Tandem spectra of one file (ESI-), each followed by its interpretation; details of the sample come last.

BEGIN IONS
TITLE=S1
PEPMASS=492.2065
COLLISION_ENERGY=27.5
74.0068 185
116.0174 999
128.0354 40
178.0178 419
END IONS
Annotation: Formula candidates: C25H34NO7S- (score 0.26, explains 93%).

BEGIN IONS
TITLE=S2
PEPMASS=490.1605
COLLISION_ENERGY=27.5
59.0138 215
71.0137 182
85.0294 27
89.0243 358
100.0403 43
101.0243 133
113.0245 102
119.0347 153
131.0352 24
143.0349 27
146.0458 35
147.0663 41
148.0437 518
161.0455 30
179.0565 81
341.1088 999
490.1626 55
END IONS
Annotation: By mass alone: 113.0245 C5H5O3-, 101.0243 C4H5O3-, 89.0243 C3H5O3-, 71.0137 C3H3O2-, 59.0138 C2H3O2-. Commonly read as 89.0243 (lactate), though other structures fit.

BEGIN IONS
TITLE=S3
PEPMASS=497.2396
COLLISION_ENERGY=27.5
59.0138 304 C2H3O2-
68.9925 10
71.0137 186 C3H3O2-
75.0086 12
83.0136 20 C4H3O2-
85.0291 28 C4H5O2-
89.0244 213 C3H5O3-
95.0136 12
101.0244 197 C4H5O3-
113.0244 120 C5H5O3-
116.0175 63
119.0348 70 C4H7O4-
152.1696 14
166.0818 13
178.0176 51
273.1859 78 C18H25O2-
291.1972 170 C18H27O3-
401.1042 54
404.1254 23
419.1506 29
453.2498 263 C24H37O8-
479.1677 22
497.2393 999 C25H37O10- precursor
END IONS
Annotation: Tentative composition C25H37O10-.

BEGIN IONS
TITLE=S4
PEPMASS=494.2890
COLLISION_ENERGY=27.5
78.9589 129 O3P-
140.0120 88 C2H7NO4P-
183.1389 916 C11H19O2-
196.0379 163 C5H11NO5P-
214.0486 24
279.2329 125 C18H31O2-
297.2435 658 C18H33O3-
494.2888 999 C23H45NO8P- precursor
END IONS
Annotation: Ion C23H45NO8P-, likely [M-H]- of C23H46NO8P; structure open.

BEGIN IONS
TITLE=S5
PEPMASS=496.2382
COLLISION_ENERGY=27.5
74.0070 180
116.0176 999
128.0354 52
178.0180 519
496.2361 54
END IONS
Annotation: By mass alone: 128.0354 C5H6NO3-. Formula candidates: C25H38NO7S- (score 0.37, explains 100%).

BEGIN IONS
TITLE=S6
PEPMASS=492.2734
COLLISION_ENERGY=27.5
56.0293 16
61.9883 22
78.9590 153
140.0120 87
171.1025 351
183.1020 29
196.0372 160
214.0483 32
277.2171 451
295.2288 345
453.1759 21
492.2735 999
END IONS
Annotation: Formula candidates: C23H43NO8P- (score 0.66, explains 88%). If right, neutral C23H44NO8P, [M-H]-. Under C23H43NO8P-: peaks explained: 295.2288 C18H31O3-, 277.2171 C18H29O2-, 214.0483 C5H13NO6P-, 196.0372 C5H11NO5P-, 183.1020 C10H15O3-, 171.1025 C9H15O3-, 140.0120 C2H7NO4P-, 78.9590 O3P-.

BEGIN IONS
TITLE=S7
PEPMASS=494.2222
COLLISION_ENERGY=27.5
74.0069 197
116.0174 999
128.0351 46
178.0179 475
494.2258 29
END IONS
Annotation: Formula candidates: C25H36NO7S- (score 0.52, explains 100%). If right, neutral C25H37NO7S, [M-H]-. Under C25H36NO7S-: main product ions: 178.0179 C5H8NO4S-, 128.0351 C5H6NO3-, 116.0174 C4H6NOS-, 74.0069 C2H4NS-.

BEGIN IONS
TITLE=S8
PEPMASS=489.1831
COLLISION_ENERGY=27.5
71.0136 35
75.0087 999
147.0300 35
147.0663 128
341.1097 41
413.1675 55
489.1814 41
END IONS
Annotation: Formula candidates: C18H33O15- (score 0.60, explains 95%); C19H29N4O11- (score 0.36, explains 100%). If right, neutral C17H32O13, [M+HCOO]-. Under C18H33O15-: fragment formulas: 413.1675 C16H29O12-, 341.1097 C12H21O11-, 147.0663 C6H11O4-, 75.0087 C2H3O3-.

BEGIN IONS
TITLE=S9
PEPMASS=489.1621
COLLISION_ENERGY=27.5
166.0271 164 C8H6O4-•
181.0507 999 C9H9O4-
327.1250 28
489.1617 321 C21H29O13- precursor
END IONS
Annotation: Tentative composition C21H29O13-.
Chance of each structure for C21H30O13 [M-H]-: COc1cc(OC2OC(COC3OC(C)C(O)C(O)C3O)C(O)C(O)C2O)cc(O)c1C(C)=O: 21%; CC1OC(OC2C(O)C(O)OC(CO)C2OC(=O)CCc2ccc(O)c(O)c2)C(O)C(O)C1O: 3%; not listed: 76%

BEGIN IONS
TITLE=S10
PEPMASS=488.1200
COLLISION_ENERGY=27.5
93.0344 256 C6H5O-
137.0244 999 C7H5O3-
146.0247 114
488.1183 83 C23H22NO11- precursor
END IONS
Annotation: Tentative composition C23H22NO11-.
Chance of each structure for C23H23NO11 [M-H]-: CC(=O)Oc1ccccc1C(=O)OC1COC2C(OC(=O)c3cccc(CON(O)O)c3)COC12: 42%; CC(=O)Oc1ccccc1C(=O)OC1COC2C(OC(=O)c3ccccc3CON(O)O)COC12: 6%; not listed: 52%

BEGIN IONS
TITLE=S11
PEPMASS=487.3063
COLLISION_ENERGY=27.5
59.0139 190 C2H3O2-
70.0298 25
85.0294 68 C4H5O2-
95.0499 37
107.0504 32
116.9165 20
123.0452 106 C7H7O2-
125.0608 21
128.0717 38
130.0331 43
146.0821 248
172.9600 22
178.2120 24
217.1191 29
226.2169 39
227.2018 200 C14H27O2-
259.1119 74 C19H15O-
277.1228 254
281.8853 20
339.2700 29
341.2841 164 C24H37O-
353.2863 20
355.2640 27
355.3014 190 C25H39O-
359.2948 104 C24H39O2-
369.2795 86 C25H37O2-
369.3201 28
371.2910 26
371.3318 205 C26H43O-
381.3179 149 C27H41O-
397.3111 88 C27H41O2-
399.3272 149 C27H43O2-
425.3057 261 C28H41O3-
443.2560 34
443.3168 999 C28H43O4-
487.3097 220 C29H43O6- precursor
END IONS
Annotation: Ion C29H43O6-, likely [M-H]- of C29H44O6; structure open.
Chance of each structure for C29H44O6 [M-H]-: antcin K, C=C(CCC(C)C1CCC2C3=C(C(=O)CC21C)C1(C)CCC(O)C(C)(O)C1CC3O)C(C)C(=O)O: 22%; Camphoratin A, C=C(CCC(C)C1CCC2C3=C(C(=O)C(O)C21C)C1(C)CCC(O)C(C)C1CC3O)C(C)C(=O)O: 6%; CC(=O)C1CCC2(C(=O)O)CCC3(C)C(CC(O)C4C5(C)CCC(=O)C(C)(C)C5CC(O)C43C)C12: 3%; not listed: 69%

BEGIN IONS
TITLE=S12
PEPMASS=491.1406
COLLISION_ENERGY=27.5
59.0136 57 C2H3O2-
71.0138 73 C3H3O2-
87.0087 22
89.0243 27
101.0242 63 C4H5O3-
108.0214 56
113.0240 31
123.0450 281 C7H7O2-
152.0117 96
166.0271 23
167.0349 999 C8H7O4-
181.0511 24
209.0456 320 C10H9O5-
269.0665 96 C12H13O7-
329.0889 23
491.1408 714 C20H27O14- precursor
END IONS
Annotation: [M-H]- of C20H28O14; a weak lead is COc1cc(C(=O)OCC2OC(OC3OC(CO)C(O)C(O)C3O)C(O)C(O)C2O)ccc1O or something close to it.
Chance of each structure for C20H28O14 [M-H]-: 6-O-Vanilloylsucrose, COc1cc(C(=O)OCC2OC(OC3(CO)OC(CO)C(O)C3O)C(O)C(O)C2O)ccc1O: 30%; COc1cc(C(=O)OCC2OC(OC3OC(CO)C(O)C(O)C3O)C(O)C(O)C2O)ccc1O: 10%; not listed: 60%

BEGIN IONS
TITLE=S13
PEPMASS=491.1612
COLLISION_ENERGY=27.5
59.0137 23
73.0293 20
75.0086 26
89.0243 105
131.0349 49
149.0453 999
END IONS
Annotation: By mass alone: 89.0243 C3H5O3-. Formula candidates: C30H23N2O5- (score 0.21, explains 100%).

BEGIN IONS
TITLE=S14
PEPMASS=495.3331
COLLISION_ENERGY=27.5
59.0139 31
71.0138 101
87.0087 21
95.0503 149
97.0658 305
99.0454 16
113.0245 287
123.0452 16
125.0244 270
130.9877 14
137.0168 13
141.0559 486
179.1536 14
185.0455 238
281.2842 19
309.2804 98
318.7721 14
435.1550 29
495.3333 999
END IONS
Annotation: Formula candidates: C28H47O7- (score 0.89, explains 88%). Under C28H47O7-: assigned ions: 309.2804 C20H37O2-, 185.0455 C8H9O5-, 141.0559 C7H9O3-, 125.0244 C6H5O3-, 113.0245 C5H5O3-, 97.0658 C6H9O-, 95.0503 C6H7O-, 87.0087 C3H3O3-, 71.0138 C3H3O2-, 59.0139 C2H3O2-.

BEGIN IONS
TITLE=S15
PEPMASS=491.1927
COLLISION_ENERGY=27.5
136.0530 26
150.0321 36
159.0451 56 C10H7O2-
160.0529 291 C10H8O2-•
161.0605 43 C10H9O2-
163.0401 33
164.0478 48
173.0607 35
174.0688 21
175.0763 398 C11H11O2-
177.0556 70 C10H9O3-
178.0634 257 C10H10O3-•
192.0792 133 C11H12O3-•
193.0869 46 C11H13O3-
329.1395 999 C19H21O5-
491.1919 61 C25H31O10- precursor
END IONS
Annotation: Tentative composition C25H31O10-.

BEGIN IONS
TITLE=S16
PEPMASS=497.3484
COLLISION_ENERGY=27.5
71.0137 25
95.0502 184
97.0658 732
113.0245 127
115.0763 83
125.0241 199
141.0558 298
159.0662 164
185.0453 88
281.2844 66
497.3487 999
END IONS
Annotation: By mass alone: 141.0558 C7H9O3-, 115.0763 C6H11O2-, 113.0245 C5H5O3-, 97.0658 C6H9O-, 95.0502 C6H7O-. Commonly read as 113.0245 (hexuronic acid or hexose fragment), though other structures fit.

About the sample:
Study organism: Oryza sativa
Acquired on: Q Exactive
Dataset: Reference metabolome of Oryza sativa, several tissues, redundant spectra removed
